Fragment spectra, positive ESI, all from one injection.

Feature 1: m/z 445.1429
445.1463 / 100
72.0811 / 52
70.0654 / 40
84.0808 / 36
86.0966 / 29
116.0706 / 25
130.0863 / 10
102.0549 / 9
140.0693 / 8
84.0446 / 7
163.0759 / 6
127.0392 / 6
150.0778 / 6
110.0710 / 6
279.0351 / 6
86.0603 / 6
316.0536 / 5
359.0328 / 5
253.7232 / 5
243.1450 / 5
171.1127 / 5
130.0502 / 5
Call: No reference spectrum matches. Ranked ion formulas (unconfirmed): C16H26N2NaO11+ (92% of fragment height). Fragments with one fitting formula: 130.0502 C5H8NO3+, 116.0706 C5H10NO2+, 110.0710 C5H8N3+, 102.0549 C4H8NO2+, 86.0966 C5H12N+, 86.0603 C4H8NO+, 84.0808 C5H10N+, 84.0446 C4H6NO+, 72.0811 C4H10N+, 70.0654 C4H8N+. tR 81 s.

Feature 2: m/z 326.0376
326.0375 / 100 <C11H12N5O3S2+ precursor>
308.0265 / 72 <C11H10N5O2S2+ loss of H2O>
233.0365 / 46
261.0310 / 45 <C10H7N5O2S+•>
246.0444 / 20 <C10H8N5OS+ loss of CH4O2S>
260.0236 / 19 <C10H6N5O2S+ loss of CH6OS>
232.0284 / 14 <C9H6N5OS+ loss of C2H6O2S>
309.0295 / 12
70.0655 / 12 <C4H8N+>
295.0187 / 10 <C10H9N5O2S2+•>
84.0810 / 10
234.0422 / 9
279.9951 / 8 <C9H6N5O2S2+ loss of C2H6O>
279.0239 / 8 <C10H9N5OS2+•>
262.0354 / 8
86.0966 / 6
213.1235 / 6
280.0300 / 5
156.0771 / 4
110.0714 / 4 <C5H8N3+>
264.0009 / 4 <C9H6N5OS2+ (*c1sc2nc3nc(N)[nH]c(=O)c3nc2c1SC)>
265.0091 / 4
Call: Likely Urothion, CSc1c(C(O)CO)sc2nc3nc(N)[nH]c(=O)c3nc12 (C11H11N5O3S2, [M+H]+). tR 81 s.
Structure candidates for C11H11N5O3S2 [M+H]+, most likely first: Urothion, CSc1c(C(O)CO)sc2nc3nc(N)[nH]c(=O)c3nc12 (77%) | not listed (23%)

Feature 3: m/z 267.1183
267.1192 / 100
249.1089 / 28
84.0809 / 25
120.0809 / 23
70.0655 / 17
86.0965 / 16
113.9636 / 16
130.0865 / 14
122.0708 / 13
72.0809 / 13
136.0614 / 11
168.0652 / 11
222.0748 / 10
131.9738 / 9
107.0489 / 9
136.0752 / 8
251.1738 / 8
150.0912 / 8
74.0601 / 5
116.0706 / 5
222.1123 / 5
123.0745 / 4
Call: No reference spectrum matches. Ranked ion formulas (unconfirmed): C9H19N2O7+ (73% of fragment height). The first would be C9H18N2O7 as [M+H]+. Assuming C9H19N2O7+: main product ions: 249.1089 C9H17N2O6+, 168.0652 C8H10NO3+, 136.0752 C8H10NO+, 136.0614 C4H10NO4+, 130.0865 C6H12NO2+, 120.0809 C8H10N+, 116.0706 C5H10NO2+, 107.0489 C7H7O+, 86.0965 C5H12N+, 84.0809 C5H10N+, 74.0601 C3H8NO+, 72.0809 C4H10N+, 70.0655 C4H8N+. Precursor loses H2O to 249.1089. tR 82 s.

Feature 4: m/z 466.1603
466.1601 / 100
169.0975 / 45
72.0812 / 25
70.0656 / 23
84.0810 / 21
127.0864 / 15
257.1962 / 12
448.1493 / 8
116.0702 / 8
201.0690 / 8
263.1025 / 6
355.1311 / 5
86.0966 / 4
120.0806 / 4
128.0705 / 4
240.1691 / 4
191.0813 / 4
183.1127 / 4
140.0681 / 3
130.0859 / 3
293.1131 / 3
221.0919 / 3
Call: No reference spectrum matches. Ranked ion formulas (unconfirmed): C24H24N3O7+ (91% of fragment height). The first would be C24H23N3O7 as [M+H]+. Assuming C24H24N3O7+: peaks explained: 448.1493 C24H22N3O6+, 293.1131 C14H17N2O5+, 263.1025 C13H15N2O4+, 221.0919 C11H13N2O3+, 201.0690 C16H9+, 191.0813 C10H11N2O2+, 183.1127 C9H15N2O2+, 169.0975 C8H13N2O2+, 130.0859 C6H12NO2+, 128.0705 C6H10NO2+, 127.0864 C6H11N2O+, 120.0806 C8H10N+, 116.0702 C5H10NO2+, 86.0966 C5H12N+, 84.0810 C5H10N+, 72.0812 C4H10N+, 70.0656 C4H8N+. Precursor loses H2O to 448.1493. tR 83 s.

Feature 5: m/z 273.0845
273.0845 / 100 <C12H14N2NaO4+ precursor>
142.1227 / 15
84.0809 / 12 <C5H10N+>
86.0966 / 10
70.0655 / 9 <C4H8N+>
72.0810 / 7 <C4H10N+>
100.0758 / 7 <C5H10NO+>
232.9278 / 4
157.0494 / 4 <C7H9O4+>
256.1907 / 4
185.0446 / 4 <C9H8NNaO2+•>
116.0707 / 3 <C5H10NO2+>
86.0602 / 3 <C4H8NO+>
128.0711 / 3 <C6H10NO2+>
130.0864 / 2 <C6H12NO2+>
120.0809 / 2 <C8H10N+>
129.1024 / 2
227.0563 / 2 <C11H10NNaO3+•>
87.0442 / 1 <C4H7O2+>
114.0911 / 1 <C6H12NO+>
127.0384 / 1 <C6H7O3+>
114.0663 / 1
Call: The ion is C12H14N2NaO4+. This ion alone may not settle the call. tR 84 s.

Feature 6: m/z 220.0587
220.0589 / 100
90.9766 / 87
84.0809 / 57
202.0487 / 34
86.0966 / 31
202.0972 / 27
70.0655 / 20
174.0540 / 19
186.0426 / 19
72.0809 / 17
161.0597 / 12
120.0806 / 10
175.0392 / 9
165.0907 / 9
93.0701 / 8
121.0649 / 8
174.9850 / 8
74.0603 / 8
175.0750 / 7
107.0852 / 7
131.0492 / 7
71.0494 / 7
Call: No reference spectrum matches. No formula scored well. Precursor loses H2O to 202.0487, CH2O2 to 174.0540. Fragments with one fitting formula: 120.0806 C8H10N+, 93.0701 C7H9+, 84.0809 C5H10N+, 74.0603 C3H8NO+, 71.0494 C4H7O+, 70.0655 C4H8N+. tR 84 s.

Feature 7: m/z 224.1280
224.1283 / 100 <C12H18NO3+ precursor>
179.0702 / 62 <C10H11O3+ loss of C2H7N>
165.0547 / 47 <C9H9O3+ loss of C3H9N>
93.0700 / 37 <C7H9+>
161.0597 / 32 <C10H9O2+ loss of C2H9NO>
121.0649 / 24 <C8H9O+>
183.0769 / 18
58.0657 / 15 <C3H8N+>
84.0811 / 15 <C5H10N+>
95.0857 / 14 <C7H11+>
151.0757 / 13 <C9H11O2+ loss of C3H7NO>
207.0644 / 13
119.0855 / 12 <C9H11+>
79.0544 / 12 <C6H7+>
101.0597 / 12 <C5H9O2+>
155.9749 / 10
86.0966 / 10 <C5H12N+>
108.0444 / 10 <C6H6NO+>
107.0856 / 9 <C8H11+>
120.0811 / 9 <C8H10N+>
161.1333 / 9
147.0806 / 9 <C10H11O+ loss of C2H7NO2>
Call: Best ion formula, uncertain: C12H18NO3+. tR 84 s.

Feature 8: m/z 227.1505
227.1505 / 100 <C10H19N4O2+ precursor>
181.1449 / 82 <C9H17N4+ loss of CH2O2>
210.0762 / 50
180.1137 / 27 <C9H14N3O+ loss of CH5NO>
85.0650 / 23 <C5H9O+>
126.0550 / 16 <C6H8NO2+>
191.1065 / 16 <C10H13N3O+•>
149.0962 / 16
209.1165 / 14 <C10H15N3O2+•>
125.0821 / 14 <C5H9N4+>
86.0965 / 14 <C5H12N+>
131.0855 / 12
167.1070 / 11
84.0809 / 9 <C5H10N+>
182.1481 / 9
70.0655 / 8 <C4H8N+>
163.1122 / 8
182.0813 / 8
69.0702 / 7 <C5H9+>
211.0795 / 6
121.1013 / 6
71.0494 / 6 <C4H7O+>
Call: Best ion formula, uncertain: C10H19N4O2+. tR 85 s.

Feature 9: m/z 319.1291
319.1281 / 100 <C16H19N2O5+ precursor>
301.1164 / 86 <C16H17N2O4+ loss of H2O>
84.0810 / 65 <C5H10N+>
211.0866 / 60 <C13H11N2O+>
70.0655 / 53 <C4H8N+>
86.0965 / 49 <C5H12N+>
273.1212 / 47
110.0713 / 23
116.0706 / 23 <C5H10NO2+>
72.0811 / 23 <C4H10N+>
120.0812 / 18 <C8H10N+>
302.1213 / 15
130.0867 / 13 <C6H12NO2+>
128.0708 / 8 <C6H10NO2+>
157.0758 / 7 <C10H9N2+>
132.0810 / 7 <C9H10N+>
130.0649 / 7 <C9H8N+>
84.0445 / 7 <C4H6NO+>
136.0753 / 7 <C8H10NO+>
216.1141 / 6
74.0604 / 6 <C3H8NO+>
60.0448 / 6 <C2H6NO+>
Call: C16H19N2O5+; most likely C16H18N2O5 as [M+H]+. No structure assigned. A better scan would help confirm this. tR 86 s.
Structure candidates for C16H18N2O5 [M+H]+, most likely first: 1-(9H-pyrido[3,4-b]indol-1-yl)pentane-1,2,3,4,5-pentol, OCC(O)C(O)C(O)C(O)c1nccc2c1[nH]c1ccccc12 (in silico) (8%) | OCc1cc2c([nH]c3ccccc32)c(C(O)C(O)C(O)CO)n1 (4%) | 1-(1H-perimidin-2-yl)pentane-1,2,3,4,5-pentol, OCC(O)C(O)C(O)C(O)C1=Nc2cccc3cccc(c23)N1 (3%) | not listed (85%)

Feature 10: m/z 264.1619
264.1593 / 100 <C15H22NO3+ precursor>
120.0809 / 69 <C8H10N+>
122.0713 / 34
70.0655 / 10 <C4H8N+>
219.1134 / 10
144.0478 / 10
84.0810 / 9 <C5H10N+>
86.0966 / 7 <C5H12N+>
58.0656 / 7 <C3H8N+>
104.0530 / 7
113.1074 / 6
72.0811 / 6 <C4H10N+>
176.0708 / 5 <C10H10NO2+ loss of C5H12O>
188.0700 / 5
164.0708 / 5 <C9H10NO2+>
86.0602 / 4 <C4H8NO+>
56.0500 / 4 <C3H6N+>
128.0710 / 4 <C6H10NO2+>
220.1337 / 4 <C13H18NO2+ loss of C2H4O>
132.0808 / 3 <C9H10N+>
146.0601 / 3 <C9H8NO+>
74.0602 / 3
Call: C15H22NO3+; most likely C15H21NO3 as [M+H]+. No structure assigned. tR 86 s.

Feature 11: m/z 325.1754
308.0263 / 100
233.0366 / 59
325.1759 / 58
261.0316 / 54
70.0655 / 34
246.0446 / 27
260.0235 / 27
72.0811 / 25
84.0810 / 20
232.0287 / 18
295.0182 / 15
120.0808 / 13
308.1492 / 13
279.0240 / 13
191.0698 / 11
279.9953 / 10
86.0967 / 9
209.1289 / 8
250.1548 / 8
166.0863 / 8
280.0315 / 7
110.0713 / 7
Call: Best ion formula, uncertain: C16H25N2O5+. The call may need more than this one scan. Some main peaks are unassigned, so the spectrum may be mixed. tR 87 s.

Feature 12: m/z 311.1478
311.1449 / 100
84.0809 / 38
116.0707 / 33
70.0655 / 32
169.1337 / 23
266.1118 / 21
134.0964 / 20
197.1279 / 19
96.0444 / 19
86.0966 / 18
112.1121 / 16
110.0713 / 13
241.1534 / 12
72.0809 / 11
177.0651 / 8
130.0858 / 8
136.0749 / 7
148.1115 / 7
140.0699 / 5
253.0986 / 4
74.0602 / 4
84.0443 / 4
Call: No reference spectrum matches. No formula scored well. Fragments with one fitting formula: 148.1115 C10H14N+, 134.0964 C9H12N+, 116.0707 C5H10NO2+, 112.1121 C7H14N+, 86.0966 C5H12N+, 84.0809 C5H10N+, 84.0443 C4H6NO+, 74.0602 C3H8NO+, 72.0809 C4H10N+, 70.0655 C4H8N+. tR 87 s.

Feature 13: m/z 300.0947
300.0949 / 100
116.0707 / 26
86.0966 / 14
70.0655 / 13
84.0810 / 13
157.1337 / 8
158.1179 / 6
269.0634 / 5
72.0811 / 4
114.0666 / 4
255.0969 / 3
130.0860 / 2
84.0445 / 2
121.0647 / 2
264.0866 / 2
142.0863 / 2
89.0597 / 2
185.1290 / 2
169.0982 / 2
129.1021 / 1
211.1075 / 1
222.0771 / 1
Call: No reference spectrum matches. No formula scored well. Fragments with one fitting formula: 116.0707 C5H10NO2+, 89.0597 C4H9O2+, 86.0966 C5H12N+, 84.0810 C5H10N+, 84.0445 C4H6NO+, 72.0811 C4H10N+, 70.0655 C4H8N+. tR 88 s.

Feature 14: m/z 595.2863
138.0551 / 100 <C7H8NO2+>
246.1446 / 72 <C10H20N3O4+>
229.1183 / 51 <C10H17N2O4+>
212.0918 / 44 <C10H14NO4+>
126.0550 / 41 <C6H8NO2+>
204.0867 / 34 <C8H14NO5+>
168.0659 / 28 <C8H10NO3+>
187.1080 / 27 <C8H15N2O3+>
166.0862 / 25 <C9H12NO2+>
186.0758 / 20 <C8H12NO4+>
110.0600 / 20 <C6H8NO+>
392.2044 / 17
84.0447 / 16 <C4H6NO+>
144.0658 / 16 <C6H10NO3+>
86.0966 / 15 <C5H12N+>
87.0555 / 13 <C3H7N2O+>
128.0704 / 13 <C6H10NO2+>
374.1919 / 13 <C16H28N3O7+>
228.1340 / 12 <C10H18N3O3+>
288.1551 / 12 <C12H22N3O5+>
146.0816 / 12 <C6H12NO3+>
111.0439 / 11 <C6H7O2+>
Call: C24H43N4O13+; most likely C24H42N4O13 as [M+H]+. No structure assigned. tR 88 s.

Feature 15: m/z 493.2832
493.2836 / 100 <C28H37N4O4+ precursor>
84.0810 / 29 <C5H10N+>
70.0655 / 28 <C4H8N+>
112.1122 / 26 <C7H14N+>
129.1388 / 22 <C7H17N2+>
155.1179 / 14 <C8H15N2O+>
130.0863 / 12 <C6H12NO2+>
265.0866 / 11 <C17H13O3+>
72.0811 / 11 <C4H10N+>
251.0710 / 10 <C16H11O3+>
98.0964 / 10 <C6H12N+>
464.2541 / 10 <C27H34N3O4+ loss of CH3N>
86.0963 / 9 <C5H12N+>
240.1700 / 9 <C12H22N3O2+>
198.1599 / 9 <C10H20N3O+>
137.0597 / 6 <C8H9O2+>
116.0709 / 6 <C5H10NO2+>
212.1751 / 6 <C11H22N3O+>
128.0707 / 5 <C6H10NO2+>
147.1133 / 4 <C6H15N2O2+>
258.7382 / 3
85.0284 / 3 <C4H5O2+>
Call: [M+H]+ of C28H36N4O4; a weak lead is O=C1C2c3cc(ccc3OC2c2ccc(O)cc2)C2CC(O)=NCCCN1CCCCNCCCN2 or something close to it. tR 88 s.
Structure candidates for C28H36N4O4 [M+H]+, most likely first: O=C1C2c3cc(ccc3OC2c2ccc(O)cc2)C2CC(O)=NCCCN1CCCCNCCCN2 (41%) | O=C1CC2NCCCNCCCCN(CCCN1)C(=O)C=Cc1ccc(O)c(c1)Oc1ccc2cc1 (9%) | O=C1CC2NCCCNCCCCN(CCCN1)C(=O)C1c3c(cccc32)OC1c1ccc(O)cc1 (6%) | not listed (44%)

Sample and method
Source: Mus musculus
Mass spectrometer: Q Exactive
Preparation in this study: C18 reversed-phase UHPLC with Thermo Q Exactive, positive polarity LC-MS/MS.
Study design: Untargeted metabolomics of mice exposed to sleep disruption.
Treatment: sleep disruption (group not specified)
Method: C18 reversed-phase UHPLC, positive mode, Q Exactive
Strain: C57BL/6N
Dataset: ONR MouseStudy
